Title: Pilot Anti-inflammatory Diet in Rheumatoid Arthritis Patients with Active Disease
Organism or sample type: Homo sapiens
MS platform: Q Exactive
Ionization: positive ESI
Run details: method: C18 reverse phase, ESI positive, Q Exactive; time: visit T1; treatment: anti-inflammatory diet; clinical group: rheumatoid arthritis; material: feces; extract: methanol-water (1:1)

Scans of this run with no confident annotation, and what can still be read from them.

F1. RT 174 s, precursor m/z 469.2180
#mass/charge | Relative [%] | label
314.1230 | 100 | C14H20NO7+
86.0970 | 77 | C5H12N+
254.1026 | 74 | C12H16NO5+
236.0913 | 62 | C12H14NO4+
70.0659 | 51 | C4H8N+
84.0812 | 51 | C5H10N+
180.1019 | 33 | C10H14NO2+
308.1120 | 32 | 
129.1024 | 24 | C6H13N2O+
326.1241 | 23 | C15H20NO7+
ID: C22H33N2O9+; most likely C22H32N2O9 as [M+H]+. No structure assigned.

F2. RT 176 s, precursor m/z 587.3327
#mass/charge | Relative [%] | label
197.1284 | 100 | C10H17N2O2+
84.0813 | 71 | C5H10N+
134.0963 | 50 | C9H12N+
86.0970 | 28 | C5H12N+
587.3346 | 24 | C32H47N2O8+ (precursor)
180.1018 | 18 | C10H14NO2+
70.0658 | 15 | C4H8N+
223.1439 | 14 | C12H19N2O2+
130.0863 | 12 | C6H12NO2+
72.0817 | 11 | C4H10N+
ID: Tentative composition C32H47N2O8+. Another ion of the same compound would help confirm this.

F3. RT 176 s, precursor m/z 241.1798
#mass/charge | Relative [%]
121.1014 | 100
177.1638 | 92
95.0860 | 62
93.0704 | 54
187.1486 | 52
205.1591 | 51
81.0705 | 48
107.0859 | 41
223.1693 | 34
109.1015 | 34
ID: Precursor loses H2O to 223.1693, 2 H2O to 205.1591, 3 H2O to 187.1486, CH2O2 + H2O to 177.1638. Small ions: 121.1014 C9H13+, 109.1015 C8H13+, 107.0859 C8H11+, 95.0860 C7H11+, 93.0704 C7H9+, 81.0705 C6H9+. No confident formula. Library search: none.

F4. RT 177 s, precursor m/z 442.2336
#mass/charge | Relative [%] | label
317.1497 | 100 | C17H21N2O4+
299.1390 | 49 | C17H19N2O3+
86.0970 | 37 | C5H12N+
136.0757 | 27 | C8H10NO+
120.0808 | 21 | C8H10N+
442.2324 | 21 | C24H32N3O5+ (precursor)
70.0657 | 18 | C4H8N+
84.0814 | 13 | C5H10N+
126.0913 | 11 | C7H12NO+
72.0815 | 9 | C4H10N+
ID: C24H32N3O5+; most likely C24H31N3O5 as [M+H]+. No structure assigned. Likely class: Carboxylic acids and derivatives. A better scan would help confirm this.
Candidates for C24H31N3O5 [M+H]+, with the chance of each: 0.07 Tyr-Phe-Leu, CC(C)CC(NC(=O)C(Cc1ccccc1)NC(=O)C(N)Cc1ccc(O)cc1)C(=O)O; 0.06 Phe-Tyr-Leu, CC(C)CC(NC(=O)C(Cc1ccc(O)cc1)NC(=O)C(N)Cc1ccccc1)C(=O)O; 0.05 Phe-Tyr-Ile, CCC(C)C(NC(=O)C(Cc1ccc(O)cc1)NC(=O)C(N)Cc1ccccc1)C(=O)O; 0.03 Tyr-Phe-Ile, CCC(C)C(NC(=O)C(Cc1ccccc1)NC(=O)C(N)Cc1ccc(O)cc1)C(=O)O; 0.79 none of these

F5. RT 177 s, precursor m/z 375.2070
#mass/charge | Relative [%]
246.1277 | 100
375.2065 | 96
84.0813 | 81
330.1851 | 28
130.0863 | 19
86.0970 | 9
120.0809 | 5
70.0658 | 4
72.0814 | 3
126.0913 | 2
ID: Small ions: 130.0863 C6H12NO2+, 120.0809 C8H10N+, 86.0970 C5H12N+, 84.0813 C5H10N+. Commonly read as 84.0813 (lysine or pipecolate immonium), though other structures fit. Candidate ion formulas, none certain: C24H27N2O2+ (score 0.38, explains 92%). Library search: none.

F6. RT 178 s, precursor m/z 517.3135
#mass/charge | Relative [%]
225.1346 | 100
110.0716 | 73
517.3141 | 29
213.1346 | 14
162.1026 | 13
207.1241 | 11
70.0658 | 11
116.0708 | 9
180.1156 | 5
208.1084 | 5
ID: Small ions: 162.1026 C9H12N3+, 116.0708 C5H10NO2+, 110.0716 C5H8N3+, 70.0658 C4H8N+. Commonly read as 110.0716 (histidine immonium), though other structures fit. Candidate ion formulas, none certain: C26H41N6O5+ (score 0.36, explains 96%). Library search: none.

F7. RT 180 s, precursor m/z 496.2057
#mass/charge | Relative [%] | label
496.2050 | 100 | C24H31N3NaO7+ (precursor)
154.0952 | 60 | C5H13N3NaO+
111.0895 | 28 | C4H12N2Na+
86.0969 | 20 | C5H12N+
453.2013 | 15 | C23H30N2NaO6+ (loss of HNCO)
84.0814 | 11 | C5H10N+
479.1781 | 9 | C24H28N2NaO7+ (loss of NH3)
365.1001 | 9 | C19H18NaO6+
180.1021 | 8 | C10H14NO2+
72.0814 | 8 | C4H10N+
ID: C24H31N3NaO7+; most likely C24H31N3O7 as [M+Na]+. No structure assigned.

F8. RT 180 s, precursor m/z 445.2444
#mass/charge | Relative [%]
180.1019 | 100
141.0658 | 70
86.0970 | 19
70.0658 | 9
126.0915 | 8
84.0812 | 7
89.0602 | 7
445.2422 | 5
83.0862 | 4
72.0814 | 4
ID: Small ions: 141.0658 C6H9N2O2+, 126.0915 C7H12NO+, 89.0602 C4H9O2+, 86.0970 C5H12N+, 84.0812 C5H10N+, 70.0658 C4H8N+. Commonly read as 86.0970 (leucine or isoleucine immonium), though other structures fit. Candidate ion formulas, none certain: C23H33N4O5+ (score 0.35, explains 100%). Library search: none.

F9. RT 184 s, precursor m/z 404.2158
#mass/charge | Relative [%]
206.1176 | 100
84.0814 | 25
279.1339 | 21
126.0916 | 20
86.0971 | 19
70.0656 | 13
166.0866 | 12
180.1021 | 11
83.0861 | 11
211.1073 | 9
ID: Small ions: 126.0916 C7H12NO+, 86.0971 C5H12N+, 84.0814 C5H10N+, 83.0861 C6H11+, 70.0656 C4H8N+. Commonly read as 86.0971 (leucine or isoleucine immonium), 84.0814 (lysine or pipecolate immonium), though other structures fit. No confident formula. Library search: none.

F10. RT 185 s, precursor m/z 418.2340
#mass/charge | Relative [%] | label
293.1494 | 100 | C15H21N2O4+
220.1332 | 42 | C13H18NO2+
232.1331 | 32 | C14H18NO2+
206.1176 | 32 | C12H16NO2+
249.1598 | 32 | C14H21N2O2+
166.0860 | 28 | C9H12NO2+
180.1016 | 28 | C10H14NO2+
202.0833 | 22 | C7H12N3O4+
86.0968 | 20 | C5H12N+
84.0813 | 18 | C5H10N+
ID: Tentative composition C22H32N3O5+.

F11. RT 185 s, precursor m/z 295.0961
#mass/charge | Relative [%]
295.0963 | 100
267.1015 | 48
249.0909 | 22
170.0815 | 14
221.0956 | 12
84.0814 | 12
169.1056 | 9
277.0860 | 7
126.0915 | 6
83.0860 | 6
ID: Precursor loses H2O to 277.0860, CO to 267.1015, CH2O2 to 249.0909, C2H2O3 to 221.0956. Candidate ion formulas, none certain: C10H19N2O6S+ (score 0.88, explains 82%). The first would be C10H18N2O6S as [M+H]+. Assuming C10H19N2O6S+: main product ions: 277.0860 C10H17N2O5S+, 267.1015 C9H19N2O5S+, 249.0909 C9H17N2O4S+, 221.0956 C8H17N2O3S+, 170.0815 C8H12NO3+, 126.0915 C7H12NO+, 84.0814 C5H10N+, 83.0860 C6H11+. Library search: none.

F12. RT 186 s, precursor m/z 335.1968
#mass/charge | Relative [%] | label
210.1124 | 100 | C11H16NO3+
192.1019 | 52 | C11H14NO2+
150.0913 | 20 | C9H12NO+
126.0915 | 9 | C7H12NO+
83.0861 | 7 | C6H11+
166.0863 | 6 | C9H12NO2+
335.1967 | 5 | C18H27N2O4+ (precursor)
122.0965 | 4 | C8H12N+
180.1018 | 3 | 
55.0550 | 3 | 
ID: Tentative composition C18H27N2O4+.

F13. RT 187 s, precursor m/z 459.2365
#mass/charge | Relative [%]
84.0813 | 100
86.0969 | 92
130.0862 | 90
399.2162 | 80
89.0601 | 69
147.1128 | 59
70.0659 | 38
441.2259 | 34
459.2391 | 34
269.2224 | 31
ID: Precursor loses H2O to 441.2259, C2H4O2 to 399.2162. Small ions: 147.1128 C6H15N2O2+, 130.0862 C6H12NO2+, 89.0601 C4H9O2+, 86.0969 C5H12N+, 84.0813 C5H10N+, 70.0659 C4H8N+. Commonly read as 89.0601 (polyethylene glycol unit), 86.0969 (leucine or isoleucine immonium), 84.0813 (lysine or pipecolate immonium), though other structures fit. No confident formula. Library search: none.

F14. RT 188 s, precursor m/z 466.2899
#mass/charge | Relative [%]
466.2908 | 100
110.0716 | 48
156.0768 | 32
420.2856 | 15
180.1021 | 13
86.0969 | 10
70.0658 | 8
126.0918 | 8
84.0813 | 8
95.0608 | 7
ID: Precursor loses CH2O2 to 420.2856. Small ions: 156.0768 C6H10N3O2+, 126.0918 C7H12NO+, 110.0716 C5H8N3+, 95.0608 C5H7N2+, 86.0969 C5H12N+, 84.0813 C5H10N+, 70.0658 C4H8N+. Commonly read as 110.0716 (histidine immonium), 86.0969 (leucine or isoleucine immonium), 84.0813 (lysine or pipecolate immonium), though other structures fit. Candidate ion formulas, none certain: C24H40N3O6+ (score 0.47, explains 89%). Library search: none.

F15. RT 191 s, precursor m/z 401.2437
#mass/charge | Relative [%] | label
401.2437 | 100 | C23H33N2O4+ (precursor)
185.0961 | 88 | C13H13O+
84.0813 | 21 | C5H10N+
276.1347 | 14 | 
126.0913 | 12 | C7H12NO+
130.0865 | 11 | C6H12NO2+
86.0970 | 10 | C5H12N+
83.0861 | 8 | C6H11+
166.0869 | 6 | C9H12NO2+
72.0816 | 6 | C4H10N+
ID: Tentative composition C23H33N2O4+. Likely class: Naphthalenes.

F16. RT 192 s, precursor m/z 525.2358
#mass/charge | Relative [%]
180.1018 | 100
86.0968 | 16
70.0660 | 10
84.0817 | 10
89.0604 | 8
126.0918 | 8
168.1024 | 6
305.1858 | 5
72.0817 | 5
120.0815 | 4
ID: Small ions: 126.0918 C7H12NO+, 89.0604 C4H9O2+, 86.0968 C5H12N+. Commonly read as 86.0968 (leucine or isoleucine immonium), though other structures fit. No confident formula. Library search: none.

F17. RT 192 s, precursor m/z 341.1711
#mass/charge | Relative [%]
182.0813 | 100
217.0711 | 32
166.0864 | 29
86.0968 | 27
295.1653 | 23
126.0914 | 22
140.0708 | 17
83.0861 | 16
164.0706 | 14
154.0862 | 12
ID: Precursor loses CH2O2 to 295.1653. Candidate ion formulas, none certain: C16H25N2O6+ (score 0.81, explains 96%). The first would be C16H24N2O6 as [M+H]+. Assuming C16H25N2O6+: peaks explained: 295.1653 C15H23N2O4+, 217.0711 C9H13O6+, 182.0813 C9H12NO3+, 166.0864 C9H12NO2+, 164.0706 C9H10NO2+, 154.0862 C8H12NO2+, 140.0708 C7H10NO2+, 126.0914 C7H12NO+, 86.0968 C5H12N+, 83.0861 C6H11+. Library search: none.

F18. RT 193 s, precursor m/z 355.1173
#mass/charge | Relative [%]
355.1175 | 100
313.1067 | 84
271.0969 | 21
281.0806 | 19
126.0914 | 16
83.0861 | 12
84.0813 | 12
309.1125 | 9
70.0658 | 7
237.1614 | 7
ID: Precursor loses C2H2O to 313.1067, CH2O2 to 309.1125. Small ions: 126.0914 C7H12NO+, 84.0813 C5H10N+, 83.0861 C6H11+, 70.0658 C4H8N+. Candidate ion formulas, none certain: C12H23N2O8S+ (score 0.50, explains 89%). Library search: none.

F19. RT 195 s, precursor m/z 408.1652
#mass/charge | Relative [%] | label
355.1175 | 100 | C20H19O6+ (loss of 2 H2O + NH3)
313.1068 | 47 | C18H17O5+ (loss of C2H9NO3)
126.0917 | 19 | 
83.0861 | 18 | C6H11+
84.0813 | 16 | 
86.0971 | 15 | 
180.1020 | 14 | C10H14NO2+
373.1273 | 12 | C20H21O7+ (loss of H2O + NH3)
55.0550 | 9 | C4H7+
166.0863 | 8 | C9H12NO2+
ID: C20H26NO8+; most likely C20H22O8 as [M+NH4]+. No structure assigned.

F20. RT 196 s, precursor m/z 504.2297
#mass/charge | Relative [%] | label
202.0645 | 100 | C15H8N+
180.1020 | 35 | C10H14NO2+
361.1388 | 16 | C18H21N2O6+
303.1705 | 14 | C17H23N2O3+
156.0591 | 12 | 
86.0973 | 9 | C5H12N+
126.0920 | 9 | C7H12NO+
83.0860 | 6 | C6H11+
124.0758 | 6 | C7H10NO+
55.0550 | 5 | C4H7+
ID: Tentative composition C20H34N5O10+. This spectrum alone may not be enough to confirm it.

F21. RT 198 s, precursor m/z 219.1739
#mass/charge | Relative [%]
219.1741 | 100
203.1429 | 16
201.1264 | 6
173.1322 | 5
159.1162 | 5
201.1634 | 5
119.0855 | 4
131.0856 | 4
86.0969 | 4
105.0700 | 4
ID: Precursor loses H2O to 201.1634, C2H6O to 173.1322. Small ions: 173.1322 C13H17+, 131.0856 C10H11+, 119.0855 C9H11+, 105.0700 C8H9+. No confident formula. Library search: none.

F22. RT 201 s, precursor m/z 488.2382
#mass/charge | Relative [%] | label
345.1445 | 100 | C18H21N2O5+
180.1017 | 38 | C10H14NO2+
196.1081 | 21 | C9H14N3O2+
126.0913 | 17 | C7H12NO+
86.0972 | 12 | C5H12N+
168.1028 | 10 | C9H14NO2+
83.0863 | 10 | C6H11+
70.0660 | 7 | C4H8N+
55.0550 | 7 | C4H7+
84.0815 | 7 | C5H10N+
ID: Tentative composition C25H34N3O7+.

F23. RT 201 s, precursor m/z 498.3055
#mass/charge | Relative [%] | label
445.2585 | 100 | C26H37O6+ (loss of 2 H2O + NH3)
325.1791 | 32 | 
86.0970 | 25 | 
180.1022 | 23 | C10H14NO2+
307.1700 | 23 | 
427.2469 | 21 | C26H35O5+ (loss of H9NO3)
227.1434 | 19 | C16H19O+
385.1998 | 15 | 
70.0658 | 15 | 
84.0813 | 13 | 
ID: Tentative composition C26H44NO8+.

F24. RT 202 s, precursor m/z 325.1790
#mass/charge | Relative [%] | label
265.1586 | 100 | C19H21O+ (loss of C2H4O2)
325.1806 | 60 | C21H25O3+ (precursor)
83.0861 | 57 | C6H11+
126.0916 | 51 | 
307.1689 | 35 | C21H23O2+ (loss of H2O)
55.0551 | 33 | C4H7+
295.1256 | 20 | 
211.1119 | 15 | C15H15O+
223.1480 | 13 | C17H19+
237.1627 | 13 | 
ID: Tentative composition C21H25O3+.

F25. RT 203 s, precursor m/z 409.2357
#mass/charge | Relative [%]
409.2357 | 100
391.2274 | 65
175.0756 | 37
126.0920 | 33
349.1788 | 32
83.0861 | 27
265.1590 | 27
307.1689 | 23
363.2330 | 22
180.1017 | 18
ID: Precursor loses H2O to 391.2274. Small ions: 126.0920 C7H12NO+, 83.0861 C6H11+. No confident formula. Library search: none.

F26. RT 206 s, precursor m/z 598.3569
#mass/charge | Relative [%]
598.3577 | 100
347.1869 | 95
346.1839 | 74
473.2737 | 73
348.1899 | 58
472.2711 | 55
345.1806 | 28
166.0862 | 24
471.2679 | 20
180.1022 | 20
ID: No confident formula. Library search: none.

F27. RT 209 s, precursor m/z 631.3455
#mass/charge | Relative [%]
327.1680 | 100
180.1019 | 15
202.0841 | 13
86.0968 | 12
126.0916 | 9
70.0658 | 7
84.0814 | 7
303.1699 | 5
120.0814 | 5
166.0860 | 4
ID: Small ions: 126.0916 C7H12NO+, 86.0968 C5H12N+, 84.0814 C5H10N+, 70.0658 C4H8N+. No confident formula. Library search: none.

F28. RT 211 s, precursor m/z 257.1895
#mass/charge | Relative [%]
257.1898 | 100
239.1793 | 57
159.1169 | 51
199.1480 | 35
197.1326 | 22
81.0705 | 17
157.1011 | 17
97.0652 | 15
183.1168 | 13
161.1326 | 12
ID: Precursor loses H2O to 239.1793. Small ions: 161.1326 C12H17+, 159.1169 C12H15+, 157.1011 C12H13+, 97.0652 C6H9O+, 81.0705 C6H9+. No confident formula. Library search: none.

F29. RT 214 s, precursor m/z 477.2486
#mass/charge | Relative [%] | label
331.1650 | 100 | C18H23N2O4+
99.0445 | 49 | C5H7O2+
180.1019 | 48 | C10H14NO2+
206.0811 | 45 | C11H12NO3+
303.1706 | 36 | C17H23N2O3+
459.2366 | 29 | 
314.1378 | 28 | C16H18N4O3+•
162.0914 | 27 | C10H12NO+
477.2483 | 26 | C27H33N4O4+ (precursor)
71.0498 | 17 | C4H7O+
ID: Tentative composition C27H33N4O4+.

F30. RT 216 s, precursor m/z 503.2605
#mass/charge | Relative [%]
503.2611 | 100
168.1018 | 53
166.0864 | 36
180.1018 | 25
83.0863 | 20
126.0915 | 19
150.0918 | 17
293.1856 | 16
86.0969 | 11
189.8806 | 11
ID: Small ions: 150.0918 C9H12NO+, 126.0915 C7H12NO+, 86.0969 C5H12N+, 83.0863 C6H11+. Commonly read as 86.0969 (leucine or isoleucine immonium), though other structures fit. No confident formula. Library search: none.
